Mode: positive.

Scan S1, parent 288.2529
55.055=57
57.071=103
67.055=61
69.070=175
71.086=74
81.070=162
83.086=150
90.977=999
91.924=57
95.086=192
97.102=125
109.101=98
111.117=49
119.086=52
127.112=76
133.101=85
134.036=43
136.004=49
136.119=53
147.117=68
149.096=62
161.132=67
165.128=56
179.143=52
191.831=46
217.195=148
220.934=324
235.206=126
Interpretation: Likely formula C16H30O3 ([M+NH4]+, ion C16H34NO3+). Much of the strong signal is not assigned to this ion. Retention 246 s.

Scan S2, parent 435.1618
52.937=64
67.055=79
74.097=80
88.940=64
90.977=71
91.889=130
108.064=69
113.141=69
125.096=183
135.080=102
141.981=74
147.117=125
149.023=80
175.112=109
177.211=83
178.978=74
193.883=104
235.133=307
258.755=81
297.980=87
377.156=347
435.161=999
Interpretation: Ion formula probably C20H28NaO9+. A better scan would help confirm this. Retention 239 s.

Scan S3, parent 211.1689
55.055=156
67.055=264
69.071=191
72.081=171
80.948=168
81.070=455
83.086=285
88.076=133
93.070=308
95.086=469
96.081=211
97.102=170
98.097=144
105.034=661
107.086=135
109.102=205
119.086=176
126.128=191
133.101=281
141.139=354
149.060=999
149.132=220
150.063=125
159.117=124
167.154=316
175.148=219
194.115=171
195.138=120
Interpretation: Likely formula C13H22O2 ([M+H]+, ion C13H23O2+). Retention 249 s.

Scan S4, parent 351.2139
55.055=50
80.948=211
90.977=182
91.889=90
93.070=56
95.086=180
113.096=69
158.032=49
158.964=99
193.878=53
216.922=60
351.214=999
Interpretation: The ion is C18H32NaO5+. This ion alone may not settle the call. Retention 247 s.

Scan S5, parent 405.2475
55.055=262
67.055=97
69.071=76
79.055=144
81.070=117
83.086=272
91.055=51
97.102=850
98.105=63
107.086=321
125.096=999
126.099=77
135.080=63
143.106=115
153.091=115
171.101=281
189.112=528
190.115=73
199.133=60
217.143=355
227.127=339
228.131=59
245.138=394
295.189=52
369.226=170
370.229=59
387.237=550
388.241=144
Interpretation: Ion formula probably C20H37O8+. Retention 233 s.
Assigned peaks: 387.237 = C20H35O7+; 245.138 = C12H21O5+; 227.127 = C12H19O4+; 217.143 = C11H21O4+; 199.133 = C11H19O3+; 189.112 = C9H17O4+; 171.101 = C9H15O3+; 153.091 = C9H13O2+; 143.106 = C8H15O2+; 135.080 = C9H11O+; 125.096 = C8H13O+; 107.086 = C8H11+; 97.102 = C7H13+; 91.055 = C7H7+; 83.086 = C6H11+; 81.070 = C6H9+; 79.055 = C6H7+; 69.071 = C5H9+; 67.055 = C5H7+; 55.055 = C4H7+

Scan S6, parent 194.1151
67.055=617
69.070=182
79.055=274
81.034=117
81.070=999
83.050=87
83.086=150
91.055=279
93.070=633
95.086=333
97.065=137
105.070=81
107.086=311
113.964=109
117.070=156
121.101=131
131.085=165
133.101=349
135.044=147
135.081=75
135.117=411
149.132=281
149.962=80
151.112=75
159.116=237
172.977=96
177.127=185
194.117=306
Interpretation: By mass alone: 97.065 C6H9O+, 95.086 C7H11+, 83.086 C6H11+, 81.070 C6H9+. Retention 231 s.

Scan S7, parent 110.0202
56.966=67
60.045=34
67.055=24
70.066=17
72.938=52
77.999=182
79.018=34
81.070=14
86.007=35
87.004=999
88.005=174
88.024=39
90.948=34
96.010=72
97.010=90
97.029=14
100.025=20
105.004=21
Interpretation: Likely magnesium adduct ion: MgC2H4N3O+. Confidence 0.91. Retention 235 s.

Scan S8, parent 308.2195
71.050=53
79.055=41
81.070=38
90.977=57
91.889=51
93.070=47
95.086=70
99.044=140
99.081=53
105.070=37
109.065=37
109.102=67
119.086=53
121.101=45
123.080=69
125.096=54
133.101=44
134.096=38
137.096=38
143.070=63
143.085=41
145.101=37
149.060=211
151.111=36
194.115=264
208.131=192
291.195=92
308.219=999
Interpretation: Ion formula probably C16H31NNaO3+. A better scan would help confirm this. Confidence 0.75. Retention 243 s.
Candidates for C16H31NO3 [M+Na]+, with the chance of each: Gly-C14:0, CCCCCCCCCCCCCC(=O)NCC(=O)O (14%); none of these (86%)
Assigned peaks: 308.219 = C16H31NNaO3+ precursor; 208.131 = C10H19NNaO2+; 194.115 = C9H17NNaO2+; 151.111 = C10H15O+; 145.101 = C11H13+; 143.085 = C11H11+; 143.070 = C7H11O3+; 137.096 = C9H13O+; 134.096 = C9H12N+; 133.101 = C10H13+; 125.096 = C8H13O+; 123.080 = C8H11O+; 121.101 = C9H13+; 119.086 = C9H11+; 109.102 = C8H13+; 109.065 = C7H9O+; 105.070 = C8H9+; 99.081 = C6H11O+; 99.044 = C5H7O2+; 95.086 = C7H11+; 93.070 = C7H9+; 81.070 = C6H9+; 79.055 = C6H7+; 71.050 = C4H7O+

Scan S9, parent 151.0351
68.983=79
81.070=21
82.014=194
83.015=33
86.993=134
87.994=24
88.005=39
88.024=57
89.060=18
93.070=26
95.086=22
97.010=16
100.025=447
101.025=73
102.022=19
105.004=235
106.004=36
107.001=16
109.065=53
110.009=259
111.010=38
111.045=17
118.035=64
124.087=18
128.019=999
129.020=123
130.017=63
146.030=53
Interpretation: Likely magnesium adduct ion: MgC5H7N2O2+. Confidence 0.79. Retention 246 s.

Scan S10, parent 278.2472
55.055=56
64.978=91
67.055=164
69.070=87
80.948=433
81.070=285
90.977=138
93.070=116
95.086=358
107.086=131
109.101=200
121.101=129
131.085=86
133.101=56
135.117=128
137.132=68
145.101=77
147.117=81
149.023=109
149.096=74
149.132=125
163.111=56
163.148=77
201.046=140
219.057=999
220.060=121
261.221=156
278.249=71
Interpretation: Ion formula probably C18H32NO+. A better scan would help confirm this. Much of the strong signal is not assigned to this ion. Retention 250 s.

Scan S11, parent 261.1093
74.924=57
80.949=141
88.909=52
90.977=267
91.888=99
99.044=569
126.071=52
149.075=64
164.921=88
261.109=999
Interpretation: The ion is C13H18NaO4+. This ion alone may not settle the call. Retention 236 s.

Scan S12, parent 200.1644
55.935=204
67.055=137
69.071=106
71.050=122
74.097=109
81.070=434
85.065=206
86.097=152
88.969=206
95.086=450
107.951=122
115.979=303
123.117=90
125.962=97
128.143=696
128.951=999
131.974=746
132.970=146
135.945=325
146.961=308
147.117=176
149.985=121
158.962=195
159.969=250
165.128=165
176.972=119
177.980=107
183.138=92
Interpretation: Ion formula probably C11H22NO2+. A better scan would help confirm this. Much of the strong signal is not assigned to this ion. Retention 236 s.

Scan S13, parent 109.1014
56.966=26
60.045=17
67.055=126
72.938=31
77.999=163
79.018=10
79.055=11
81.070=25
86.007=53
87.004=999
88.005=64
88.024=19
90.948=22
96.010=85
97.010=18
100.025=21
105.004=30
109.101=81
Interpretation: The ion is C8H13+. May be an in-source fragment. Much of the strong signal is not assigned to this ion. Retention 250 s.

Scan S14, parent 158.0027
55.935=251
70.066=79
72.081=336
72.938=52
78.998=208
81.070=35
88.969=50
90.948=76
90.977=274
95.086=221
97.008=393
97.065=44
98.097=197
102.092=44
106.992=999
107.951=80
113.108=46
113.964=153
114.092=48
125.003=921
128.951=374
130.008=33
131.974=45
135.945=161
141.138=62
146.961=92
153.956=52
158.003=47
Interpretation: No annotation. Retention 238 s.

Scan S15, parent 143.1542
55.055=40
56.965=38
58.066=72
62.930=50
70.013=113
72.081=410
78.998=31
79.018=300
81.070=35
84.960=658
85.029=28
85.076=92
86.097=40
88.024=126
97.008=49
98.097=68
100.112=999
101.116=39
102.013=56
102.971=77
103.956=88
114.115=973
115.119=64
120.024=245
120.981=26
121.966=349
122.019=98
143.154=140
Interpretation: Likely formula C8H18N2 ([M+H]+, ion C8H19N2+). Confidence 0.73. Retention 239 s.
Assigned peaks: 143.154 = C8H19N2+ precursor; 100.112 = C6H14N+; 98.097 = C6H12N+; 86.097 = C5H12N+; 85.076 = C4H9N2+; 72.081 = C4H10N+; 58.066 = C3H8N+

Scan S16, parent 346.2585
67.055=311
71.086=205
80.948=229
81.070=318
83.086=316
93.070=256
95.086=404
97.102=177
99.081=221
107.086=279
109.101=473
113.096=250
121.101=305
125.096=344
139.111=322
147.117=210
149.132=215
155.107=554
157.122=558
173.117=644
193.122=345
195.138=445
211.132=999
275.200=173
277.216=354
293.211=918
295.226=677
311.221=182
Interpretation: Likely formula C18H32O5 ([M+NH4]+, ion C18H36NO5+). Confidence 0.97. Retention 248 s.
Assigned peaks: 311.221 = C18H31O4+; 293.211 = C18H29O3+; 275.200 = C18H27O2+; 173.117 = C9H17O3+; 157.122 = C9H17O2+; 155.107 = C9H15O2+; 149.132 = C11H17+; 147.117 = C11H15+; 139.111 = C9H15O+; 125.096 = C8H13O+; 121.101 = C9H13+; 113.096 = C7H13O+; 109.101 = C8H13+; 107.086 = C8H11+; 99.081 = C6H11O+; 97.102 = C7H13+; 95.086 = C7H11+; 93.070 = C7H9+; 83.086 = C6H11+; 81.070 = C6H9+; 71.086 = C5H11+; 67.055 = C5H7+

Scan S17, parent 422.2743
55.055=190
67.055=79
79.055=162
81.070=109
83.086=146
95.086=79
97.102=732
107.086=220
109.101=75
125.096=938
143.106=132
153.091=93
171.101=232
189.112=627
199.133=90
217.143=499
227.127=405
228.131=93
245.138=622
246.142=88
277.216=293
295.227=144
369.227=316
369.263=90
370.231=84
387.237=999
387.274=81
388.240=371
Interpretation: Likely formula C20H36O8 ([M+NH4]+, ion C20H40NO8+). Confidence 0.96. Retention 234 s.
Assigned peaks: 369.227 = C20H33O6+; 295.227 = C18H31O3+; 277.216 = C18H29O2+; 245.138 = C12H21O5+; 227.127 = C12H19O4+; 217.143 = C11H21O4+; 199.133 = C11H19O3+; 189.112 = C9H17O4+; 171.101 = C9H15O3+; 153.091 = C9H13O2+; 143.106 = C8H15O2+; 125.096 = C8H13O+; 109.101 = C8H13+; 107.086 = C8H11+; 97.102 = C7H13+; 95.086 = C7H11+; 83.086 = C6H11+; 81.070 = C6H9+; 79.055 = C6H7+; 67.055 = C5H7+; 55.055 = C4H7+

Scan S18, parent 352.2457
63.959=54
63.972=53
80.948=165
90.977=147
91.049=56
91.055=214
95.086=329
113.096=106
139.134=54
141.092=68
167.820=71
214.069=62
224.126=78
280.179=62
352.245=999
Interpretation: Ion formula probably C18H35NNaO4+. This ion alone may not settle the call. Confidence 0.89. Retention 242 s.
Assigned peaks: 352.245 = C18H35NNaO4+ precursor; 224.126 = C10H19NNaO3+; 141.092 = C8H13O2+; 113.096 = C7H13O+; 95.086 = C7H11+; 91.055 = C7H7+

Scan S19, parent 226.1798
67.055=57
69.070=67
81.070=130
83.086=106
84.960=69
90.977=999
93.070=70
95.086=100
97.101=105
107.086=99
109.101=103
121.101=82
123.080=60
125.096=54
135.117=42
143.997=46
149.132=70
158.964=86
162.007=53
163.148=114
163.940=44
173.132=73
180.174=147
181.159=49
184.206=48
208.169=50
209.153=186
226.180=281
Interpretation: Ion formula probably C13H24NO2+. Retention 230 s.

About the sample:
Sample origin: Homo sapiens
Mass spectrometer: Q Exactive
Study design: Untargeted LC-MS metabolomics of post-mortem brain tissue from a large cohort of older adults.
Material: brain tissue
Title: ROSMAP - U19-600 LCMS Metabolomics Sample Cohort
Keywords: brain
Repository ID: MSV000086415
